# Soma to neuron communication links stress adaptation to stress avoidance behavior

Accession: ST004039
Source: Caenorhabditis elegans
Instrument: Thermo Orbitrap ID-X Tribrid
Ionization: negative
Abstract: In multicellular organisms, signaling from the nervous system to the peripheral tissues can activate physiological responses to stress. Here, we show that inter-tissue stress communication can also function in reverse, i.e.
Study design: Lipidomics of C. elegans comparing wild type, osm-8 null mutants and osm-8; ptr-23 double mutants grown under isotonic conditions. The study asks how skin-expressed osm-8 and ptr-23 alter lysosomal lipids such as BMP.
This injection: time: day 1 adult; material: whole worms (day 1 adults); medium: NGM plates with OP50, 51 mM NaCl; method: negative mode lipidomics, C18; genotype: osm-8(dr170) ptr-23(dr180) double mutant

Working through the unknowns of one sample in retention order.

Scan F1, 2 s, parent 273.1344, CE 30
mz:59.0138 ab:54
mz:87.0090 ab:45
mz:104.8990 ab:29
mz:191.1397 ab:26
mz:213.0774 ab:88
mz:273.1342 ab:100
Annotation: Ion formula C13H21O6-; adduct and structure open. This scan alone may not settle the call. (p = 0.97) The spectrum may be mixed.
Fragment ions: 59.0138: C2H3O2-; 87.0090: C3H3O3-; 213.0774: C10H13O5- loss of C3H8O; 273.1342: C13H21O6- (precursor)

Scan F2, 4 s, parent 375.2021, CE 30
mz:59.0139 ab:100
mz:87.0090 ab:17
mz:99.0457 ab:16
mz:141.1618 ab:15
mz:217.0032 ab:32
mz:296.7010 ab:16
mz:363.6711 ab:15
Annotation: Ion formula probably C18H31O8-. (p = 0.85) The spectrum may be mixed.
Fragment ions: 59.0139: C2H3O2-; 87.0090: C3H3O3-; 99.0457: C5H7O2-

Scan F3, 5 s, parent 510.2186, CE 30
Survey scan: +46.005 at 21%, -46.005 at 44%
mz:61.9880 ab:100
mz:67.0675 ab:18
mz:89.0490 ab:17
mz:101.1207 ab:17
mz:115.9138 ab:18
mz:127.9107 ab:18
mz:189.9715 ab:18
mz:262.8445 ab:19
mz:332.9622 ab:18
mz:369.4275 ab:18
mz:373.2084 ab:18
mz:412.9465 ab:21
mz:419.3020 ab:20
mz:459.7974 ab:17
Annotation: Unknown.
